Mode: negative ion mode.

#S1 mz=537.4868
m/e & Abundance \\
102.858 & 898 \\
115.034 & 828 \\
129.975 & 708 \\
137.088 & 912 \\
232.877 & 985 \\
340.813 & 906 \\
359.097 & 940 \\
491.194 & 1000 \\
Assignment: Ion formula C34H65O4-; adduct and structure open. This scan alone may not settle the call. Some main peaks are unassigned, so the spectrum may be mixed. It comes off at 8.0 min. Energy setting: 35.

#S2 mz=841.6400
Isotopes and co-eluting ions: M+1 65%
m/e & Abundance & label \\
91.924 & 75 &  \\
101.991 & 83 &  \\
108.041 & 81 &  \\
128.923 & 108 &  \\
143.906 & 119 &  \\
196.061 & 145 & C9H10NO4- \\
214.028 & 131 &  \\
260.976 & 146 &  \\
262.194 & 146 &  \\
306.212 & 134 &  \\
405.233 & 136 &  \\
781.620 & 1000 & C45H86N2O6P- \\
795.563 & 822 &  \\
Assignment: [M+HCOO]- of SM 41:3;O2, C46H89N2O6P. This scan alone may not settle the call. (p = 0.92). It comes off at 8.0 min. Energy setting: 35.

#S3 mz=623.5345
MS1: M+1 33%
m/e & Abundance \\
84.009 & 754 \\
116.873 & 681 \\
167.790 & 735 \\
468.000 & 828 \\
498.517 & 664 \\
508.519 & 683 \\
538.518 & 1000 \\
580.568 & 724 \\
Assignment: Reads as inorganic or metal-containing ion. (p = 0.65). It comes off at 8.0 min. Energy setting: 35.

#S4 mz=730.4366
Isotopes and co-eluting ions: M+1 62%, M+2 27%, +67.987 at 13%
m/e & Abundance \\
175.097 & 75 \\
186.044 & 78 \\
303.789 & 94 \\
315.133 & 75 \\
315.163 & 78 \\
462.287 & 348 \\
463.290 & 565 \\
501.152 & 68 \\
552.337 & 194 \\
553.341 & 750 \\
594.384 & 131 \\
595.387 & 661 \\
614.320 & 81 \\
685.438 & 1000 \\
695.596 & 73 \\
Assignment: Formula candidates: C37H64NO13- (84% of fragment height). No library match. It comes off at 8.0 min. Energy setting: 35.

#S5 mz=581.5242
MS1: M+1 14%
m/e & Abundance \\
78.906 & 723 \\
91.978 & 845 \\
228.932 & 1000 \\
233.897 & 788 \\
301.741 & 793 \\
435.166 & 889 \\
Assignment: Reads as inorganic or metal-containing ion. (p = 0.65). It comes off at 8.0 min. Energy setting: 35.

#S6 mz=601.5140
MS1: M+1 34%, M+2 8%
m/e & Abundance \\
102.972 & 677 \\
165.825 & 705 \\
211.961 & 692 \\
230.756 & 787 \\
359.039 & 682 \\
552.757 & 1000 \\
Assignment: Reads as inorganic or metal-containing ion. (p = 0.65). It comes off at 8.0 min. Energy setting: 35.

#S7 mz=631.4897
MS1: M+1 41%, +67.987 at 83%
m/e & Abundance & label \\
174.783 & 32 &  \\
210.824 & 32 &  \\
238.245 & 32 &  \\
281.247 & 1000 &  \\
299.258 & 138 & C18H35O3- \\
344.924 & 37 &  \\
402.359 & 37 &  \\
563.503 & 177 &  \\
575.417 & 35 &  \\
588.781 & 36 &  \\
631.490 & 832 & C37H68NaO6- precursor \\
Assignment: Tentatively FAHFA 36:1, CCCCCCCCC=CCCCCCCCC(=O)OC(CCCCCCCCC)CCCCCCCC(=O)O or a related isomer (C36H68O4, [M-H+HCOONa]-). Another ion of the same compound would help confirm this. (p = 0.52). It comes off at 8.0 min. Energy setting: 35.

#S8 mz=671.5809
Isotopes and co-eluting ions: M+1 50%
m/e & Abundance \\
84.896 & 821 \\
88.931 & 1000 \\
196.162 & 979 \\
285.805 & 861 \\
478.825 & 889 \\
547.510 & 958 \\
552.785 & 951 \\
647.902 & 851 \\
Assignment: Reads as inorganic or metal-containing ion. (p = 0.65). It comes off at 8.0 min. Energy setting: 35.

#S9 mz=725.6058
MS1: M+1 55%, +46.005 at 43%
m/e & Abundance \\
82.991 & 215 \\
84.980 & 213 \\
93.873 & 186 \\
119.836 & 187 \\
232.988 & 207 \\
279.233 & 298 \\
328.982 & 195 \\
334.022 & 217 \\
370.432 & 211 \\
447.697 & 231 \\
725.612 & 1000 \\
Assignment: Tentative composition C47H81O5-. This scan alone may not settle the call. Some main peaks are unassigned, so the spectrum may be mixed. It comes off at 8.0 min. Energy setting: 35.

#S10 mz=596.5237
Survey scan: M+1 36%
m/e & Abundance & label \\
176.197 & 81 &  \\
185.034 & 85 &  \\
262.221 & 91 &  \\
280.263 & 253 & C18H34NO- \\
399.217 & 80 &  \\
550.519 & 1000 & C35H68NO3- \\
Assignment: Tentative composition C36H70NO5-. (p = 0.80). It comes off at 8.1 min. Energy setting: 35.

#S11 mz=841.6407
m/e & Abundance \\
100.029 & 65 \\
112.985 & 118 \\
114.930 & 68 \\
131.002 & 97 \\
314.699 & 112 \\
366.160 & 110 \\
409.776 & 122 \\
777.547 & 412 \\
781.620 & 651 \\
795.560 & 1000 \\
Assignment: Ion formula C47H90N2O8P-; adduct and structure open. This scan alone may not settle the call. Some main peaks are unassigned, so the spectrum may be mixed. The spectrum may be mixed. It comes off at 8.1 min. Energy setting: 35.

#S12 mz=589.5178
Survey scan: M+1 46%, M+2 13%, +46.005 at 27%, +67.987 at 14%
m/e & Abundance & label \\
85.984 & 44 &  \\
112.985 & 152 &  \\
148.168 & 49 &  \\
200.798 & 58 &  \\
208.932 & 60 &  \\
222.112 & 50 &  \\
248.959 & 79 &  \\
281.247 & 201 & C18H33O2- \\
283.773 & 54 &  \\
288.047 & 52 &  \\
299.258 & 210 & C18H35O3- \\
307.263 & 1000 & C20H35O2- \\
380.314 & 54 &  \\
545.578 & 58 &  \\
589.518 & 693 & C38H69O4- precursor \\
Assignment: Ion formula C38H69O4-; adduct and structure open. Likely class: Fatty Acyls. This scan alone may not settle the call. (p = 0.98). It comes off at 8.1 min. Energy setting: 35.

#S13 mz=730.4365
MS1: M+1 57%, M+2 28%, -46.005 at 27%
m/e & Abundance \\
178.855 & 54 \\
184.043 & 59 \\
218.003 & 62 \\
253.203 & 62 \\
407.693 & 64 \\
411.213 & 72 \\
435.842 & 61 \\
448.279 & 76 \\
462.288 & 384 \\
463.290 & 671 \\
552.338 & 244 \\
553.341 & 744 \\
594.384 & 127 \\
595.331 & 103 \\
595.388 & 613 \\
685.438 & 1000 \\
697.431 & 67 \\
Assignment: Formula candidates: C37H64NO13- (84% of fragment height). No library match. It comes off at 8.1 min. Energy setting: 35.

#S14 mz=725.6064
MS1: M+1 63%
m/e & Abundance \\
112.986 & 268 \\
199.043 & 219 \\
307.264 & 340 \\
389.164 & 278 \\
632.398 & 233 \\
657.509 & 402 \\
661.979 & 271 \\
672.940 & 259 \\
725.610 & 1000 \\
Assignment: Tentative composition C47H81O5-. This scan alone may not settle the call. Some main peaks are unassigned, so the spectrum may be mixed. It comes off at 8.1 min. Energy setting: 35.

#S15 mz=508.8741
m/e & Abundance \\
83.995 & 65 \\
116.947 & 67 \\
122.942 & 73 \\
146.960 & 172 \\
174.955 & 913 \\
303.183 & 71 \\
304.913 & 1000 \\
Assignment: Reads as inorganic or metal-containing ion. (p = 0.80) The spectrum may be mixed. It comes off at 8.1 min. Energy setting: 35.

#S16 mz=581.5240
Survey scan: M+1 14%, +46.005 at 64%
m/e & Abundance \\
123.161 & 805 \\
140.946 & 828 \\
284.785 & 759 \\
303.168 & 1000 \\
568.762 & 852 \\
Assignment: Tentative composition C35H69N2O4-. This scan alone may not settle the call. Some main peaks are unassigned, so the spectrum may be mixed. It comes off at 8.1 min. Energy setting: 35.

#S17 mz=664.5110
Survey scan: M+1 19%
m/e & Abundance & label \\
112.985 & 1000 & C2H2NaO4- \\
192.081 & 155 & C14H10N- \\
549.017 & 150 &  \\
607.101 & 168 &  \\
615.211 & 155 &  \\
656.831 & 186 &  \\
Assignment: Tentative composition C37H71NNaO7-. Another ion of the same compound would help confirm this. (p = 0.89). It comes off at 8.1 min. Energy setting: 35.

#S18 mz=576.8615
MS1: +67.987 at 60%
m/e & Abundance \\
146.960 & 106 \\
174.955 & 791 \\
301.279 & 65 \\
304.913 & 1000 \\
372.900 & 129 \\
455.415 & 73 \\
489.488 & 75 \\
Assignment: Reads as inorganic or metal-containing ion. (p = 0.80). It comes off at 8.1 min. Energy setting: 35.

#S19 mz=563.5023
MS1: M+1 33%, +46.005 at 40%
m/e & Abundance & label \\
74.974 & 80 &  \\
80.090 & 85 &  \\
110.060 & 82 &  \\
175.005 & 94 &  \\
193.968 & 97 &  \\
200.035 & 100 &  \\
281.247 & 1000 & C18H33O2- \\
299.258 & 160 & C18H35O3- \\
455.082 & 103 &  \\
480.239 & 96 &  \\
494.803 & 89 &  \\
514.692 & 109 &  \\
563.503 & 520 & C36H67O4- precursor \\
Assignment: Tentative composition C36H67O4-. (p = 0.74). It comes off at 8.1 min. Energy setting: 35.

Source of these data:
Source: Homo sapiens
Instrument: Obitrap ID-X Tribrid
Time: 790 days post-mortem
Clinical group: deceased body donor
Decomposition stage: Skeletonised
Method: HILIC, negative ESI, metabolomics
Material: tibial bone
Data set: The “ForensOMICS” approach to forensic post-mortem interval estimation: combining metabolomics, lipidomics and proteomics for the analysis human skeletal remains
